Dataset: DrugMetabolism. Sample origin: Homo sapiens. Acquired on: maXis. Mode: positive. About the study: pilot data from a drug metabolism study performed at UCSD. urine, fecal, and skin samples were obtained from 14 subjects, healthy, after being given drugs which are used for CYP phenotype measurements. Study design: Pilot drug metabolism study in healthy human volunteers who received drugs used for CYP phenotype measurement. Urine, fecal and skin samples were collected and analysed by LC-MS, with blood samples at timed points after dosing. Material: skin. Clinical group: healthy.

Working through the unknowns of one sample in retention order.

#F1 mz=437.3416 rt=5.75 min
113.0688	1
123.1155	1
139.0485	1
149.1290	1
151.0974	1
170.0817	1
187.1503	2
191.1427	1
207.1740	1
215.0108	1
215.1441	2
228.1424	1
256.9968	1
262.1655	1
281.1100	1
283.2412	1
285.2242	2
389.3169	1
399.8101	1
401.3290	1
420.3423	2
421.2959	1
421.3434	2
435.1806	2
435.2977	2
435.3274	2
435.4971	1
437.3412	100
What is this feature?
Best ion formula, uncertain: C30H45O2+. A better scan would help confirm this.

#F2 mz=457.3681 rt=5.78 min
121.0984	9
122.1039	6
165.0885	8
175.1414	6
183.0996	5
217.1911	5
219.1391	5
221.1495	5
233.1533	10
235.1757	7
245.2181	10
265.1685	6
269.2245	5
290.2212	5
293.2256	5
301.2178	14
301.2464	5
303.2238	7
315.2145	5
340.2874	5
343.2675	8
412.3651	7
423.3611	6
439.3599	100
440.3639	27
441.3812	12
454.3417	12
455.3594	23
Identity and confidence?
Ion formula C30H49O3+; adduct and structure open.

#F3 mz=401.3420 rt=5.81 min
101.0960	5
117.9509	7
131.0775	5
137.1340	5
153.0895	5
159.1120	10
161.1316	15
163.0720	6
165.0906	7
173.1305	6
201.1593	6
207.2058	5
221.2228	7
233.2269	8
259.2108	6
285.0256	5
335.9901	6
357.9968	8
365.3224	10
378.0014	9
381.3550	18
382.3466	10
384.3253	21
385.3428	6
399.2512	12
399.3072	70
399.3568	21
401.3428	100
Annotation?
Best ion formula, uncertain: C27H45O2+.

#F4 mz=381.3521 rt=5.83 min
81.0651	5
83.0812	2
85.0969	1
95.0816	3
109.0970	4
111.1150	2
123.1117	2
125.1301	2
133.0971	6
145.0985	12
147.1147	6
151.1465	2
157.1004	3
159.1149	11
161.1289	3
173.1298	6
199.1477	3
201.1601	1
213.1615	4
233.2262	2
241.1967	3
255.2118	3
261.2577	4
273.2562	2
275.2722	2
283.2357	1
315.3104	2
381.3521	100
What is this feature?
Best ion formula, uncertain: C28H45+. A better scan would help confirm this.

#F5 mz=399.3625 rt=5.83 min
81.0646	11
142.0762	6
147.1116	7
159.1114	14
161.1253	8
163.0727	7
163.1111	8	C11H15O+
173.1204	5
177.1321	11
188.1561	7
199.0718	12
201.1598	9
213.1607	15	C16H21+
215.1778	6	C16H23+
220.2189	6
227.1863	5
255.2108	12	C19H27+
256.2216	9
273.2216	6	C19H29O+
280.1267	5
299.2869	8
324.3101	9
381.2558	5
381.3524	52	C28H45+
382.3549	20
397.2979	7
397.3427	19
399.3633	100	precursor
Identity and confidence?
Best ion formula, uncertain: C28H47O+. Estimated probability 0.86.
Chance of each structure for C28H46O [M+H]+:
Dihydrotachysterol, CC1CCC(O)CC1=CC=C1CCCC2(C)C1CCC2C(C)C=CC(C)C(C)C: 25%
fecosterol, C=C(CCC(C)C1CCC2C3=C(CCC21C)C1(C)CCC(O)CC1CC3)C(C)C: 9%
campesta-7,22E-dien-3beta-ol, CC(C)C(C)C=CC(C)C1CCC2C3=CCC4CC(O)CCC4(C)C3CCC21C: 8%
CC1=CC2CC(O)CCC2(C)C2=C1C1CCC(C(C)CCCC(C)C)C1(C)CC2: 5%
ergosta-5,7-dien-3betabeta-ol, CC(C)C(C)CCC(C)C1CCC2C3=CC=C4CC(O)CCC4(C)C3CCC21C: 4%
other: 49%

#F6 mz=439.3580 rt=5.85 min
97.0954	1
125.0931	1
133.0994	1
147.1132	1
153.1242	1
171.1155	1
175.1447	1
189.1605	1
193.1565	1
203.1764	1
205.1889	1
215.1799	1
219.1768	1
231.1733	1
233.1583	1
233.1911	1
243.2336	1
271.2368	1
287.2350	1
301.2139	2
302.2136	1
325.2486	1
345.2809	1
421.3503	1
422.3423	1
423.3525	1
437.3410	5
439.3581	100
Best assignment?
Best ion formula, uncertain: C30H47O2+.

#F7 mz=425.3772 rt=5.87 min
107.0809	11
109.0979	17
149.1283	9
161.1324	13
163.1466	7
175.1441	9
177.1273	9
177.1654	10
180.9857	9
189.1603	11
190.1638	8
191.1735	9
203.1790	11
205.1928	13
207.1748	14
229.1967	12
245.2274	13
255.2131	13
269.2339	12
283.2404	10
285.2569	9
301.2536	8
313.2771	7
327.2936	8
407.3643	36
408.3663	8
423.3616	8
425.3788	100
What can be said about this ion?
Ion formula C30H49O+; adduct and structure open.

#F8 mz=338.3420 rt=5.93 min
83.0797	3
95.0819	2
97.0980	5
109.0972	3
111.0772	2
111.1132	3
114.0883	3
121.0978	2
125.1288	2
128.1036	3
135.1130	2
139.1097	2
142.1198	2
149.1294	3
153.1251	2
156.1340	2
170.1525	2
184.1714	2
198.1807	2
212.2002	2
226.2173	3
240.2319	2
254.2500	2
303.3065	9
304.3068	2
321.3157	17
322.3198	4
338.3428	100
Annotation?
Likely the lipid FA 22:1 amide (C22H43NO, [M+H]+).

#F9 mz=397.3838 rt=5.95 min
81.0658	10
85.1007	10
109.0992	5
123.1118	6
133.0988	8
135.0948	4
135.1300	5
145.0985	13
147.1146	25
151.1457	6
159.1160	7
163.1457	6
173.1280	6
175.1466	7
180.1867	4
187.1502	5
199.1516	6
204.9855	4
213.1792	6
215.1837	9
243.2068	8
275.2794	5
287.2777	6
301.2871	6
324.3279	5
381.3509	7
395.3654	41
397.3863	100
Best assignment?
Fragments with one fitting formula: 85.1007 C6H13+. No formula scored well. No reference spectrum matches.

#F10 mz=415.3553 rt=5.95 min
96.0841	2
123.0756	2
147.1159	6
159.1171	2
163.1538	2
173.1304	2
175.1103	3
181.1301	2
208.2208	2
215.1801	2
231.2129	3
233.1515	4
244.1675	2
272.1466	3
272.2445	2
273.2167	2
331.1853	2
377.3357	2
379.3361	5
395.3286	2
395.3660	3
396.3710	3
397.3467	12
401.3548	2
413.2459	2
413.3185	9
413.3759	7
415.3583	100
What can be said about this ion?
Best ion formula, uncertain: C28H47O2+.

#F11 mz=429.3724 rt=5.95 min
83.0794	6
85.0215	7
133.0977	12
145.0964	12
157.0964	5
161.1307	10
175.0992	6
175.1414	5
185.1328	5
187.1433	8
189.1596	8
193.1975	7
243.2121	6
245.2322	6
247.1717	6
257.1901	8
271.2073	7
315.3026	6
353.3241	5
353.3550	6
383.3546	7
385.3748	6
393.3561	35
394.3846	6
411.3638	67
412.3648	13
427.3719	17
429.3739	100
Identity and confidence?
Best ion formula, uncertain: C29H49O2+.

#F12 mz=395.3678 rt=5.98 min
81.0636	4
95.0821	4
97.0987	2
119.0859	2	C9H11+
131.0841	4	C10H11+
133.0974	9
135.1150	2	C10H15+
139.1426	2
145.0984	12
147.1140	5
149.1302	2	C11H17+
159.1145	15	C12H15+
160.1174	2
161.1315	4	C12H17+
173.1323	5	C13H17+
187.1474	3	C14H19+
199.1499	2
201.1652	2
215.1792	2	C16H23+
227.1791	3	C17H23+
241.1926	2	C18H25+
247.2429	2	C18H31+
255.2111	5	C19H27+
261.2604	3
275.2719	3	C20H35+
289.2869	2	C21H37+
301.2881	2	C22H37+
395.3675	100	precursor
What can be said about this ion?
Best ion formula, uncertain: C29H47+. Estimated probability 0.88.
Chance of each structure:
Ikshusterol, CCC(CCC(C)C1CCC2C3C(O)C=C4CC(O)CCC4(C)C3CCC12C)C(C)C as [M+H-2H2O]+: 19%
Stigmast-4-ene-3,6-diol, CCC(CCC(C)C1CCC2C3CC(O)C4=CC(O)CCC4(C)C3CCC12C)C(C)C as [M+H-2H2O]+: 4%
CCC(CCC(C)C1CCC2C3C=CC4=CC=CCC4(C)C3CCC12C)C(C)C as [M+H]+: 4%
other: 73%

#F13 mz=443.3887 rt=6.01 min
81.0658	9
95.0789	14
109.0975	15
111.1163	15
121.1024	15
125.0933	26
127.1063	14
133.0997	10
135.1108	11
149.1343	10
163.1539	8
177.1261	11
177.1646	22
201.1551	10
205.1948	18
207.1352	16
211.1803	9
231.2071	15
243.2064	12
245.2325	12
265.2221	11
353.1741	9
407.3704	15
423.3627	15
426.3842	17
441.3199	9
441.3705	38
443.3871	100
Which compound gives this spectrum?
Best ion formula, uncertain: C30H51O2+.

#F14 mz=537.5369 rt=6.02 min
281.2943	27	C18H37N2+
282.2784	72	C18H36NO+
283.2801	18
284.2867	3
299.2619	3
299.3075	62	C18H39N2O+
300.3102	13
310.3126	3
336.7978	2
381.7951	2
489.8083	4
534.4013	2
535.3958	9
537.5342	100	precursor
Identity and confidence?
[M+H]+ of C34H68N2O2; a weak lead is N-[2-(hexadecanoylamino)ethyl]hexadecanamide, CCCCCCCCCCCCCCCC(=O)NCCNC(=O)CCCCCCCCCCCCCCC or something close to it. Estimated probability 0.62.
Chance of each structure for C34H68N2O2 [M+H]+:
N-[2-(hexadecanoylamino)ethyl]hexadecanamide, CCCCCCCCCCCCCCCC(=O)NCCNC(=O)CCCCCCCCCCCCCCC: 62%
other: 38%

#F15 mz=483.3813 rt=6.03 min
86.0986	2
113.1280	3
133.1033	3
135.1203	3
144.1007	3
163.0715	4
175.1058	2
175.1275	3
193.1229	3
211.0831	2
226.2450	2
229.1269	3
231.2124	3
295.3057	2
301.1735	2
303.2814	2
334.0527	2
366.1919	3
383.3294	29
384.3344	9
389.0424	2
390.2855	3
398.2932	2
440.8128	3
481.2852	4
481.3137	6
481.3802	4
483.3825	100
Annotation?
Best ion formula, uncertain: C30H52NaO3+. This ion alone may not settle the call.
